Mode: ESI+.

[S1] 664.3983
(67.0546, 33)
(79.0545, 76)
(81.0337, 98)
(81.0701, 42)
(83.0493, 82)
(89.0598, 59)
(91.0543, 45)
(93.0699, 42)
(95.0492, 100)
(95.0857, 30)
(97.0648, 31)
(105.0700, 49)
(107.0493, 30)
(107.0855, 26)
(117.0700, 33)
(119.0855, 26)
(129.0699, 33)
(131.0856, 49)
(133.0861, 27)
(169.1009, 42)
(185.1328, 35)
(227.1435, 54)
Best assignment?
Ranked ion formulas (unconfirmed): C36H59NO8P+, score 0.25. Low-mass fragments fit 169.1009 C13H13+, 131.0856 C10H11+, 129.0699 C10H9+, 119.0855 C9H11+, 117.0700 C9H9+, 107.0855 C8H11+, 107.0493 C7H7O+, 105.0700 C8H9+, 97.0648 C6H9O+, 95.0857 C7H11+, 95.0492 C6H7O+, 93.0699 C7H9+, 91.0543 C7H7+, 89.0598 C4H9O2+, 83.0493 C5H7O+, 81.0701 C6H9+, 81.0337 C5H5O+, 79.0545 C6H7+, 67.0546 C5H7+. Retention time: 5.0 min.

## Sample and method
Acquired on: Q Exactive
Run type: blank
Method: C18 RP-UHPLC Q Exactive positive
Data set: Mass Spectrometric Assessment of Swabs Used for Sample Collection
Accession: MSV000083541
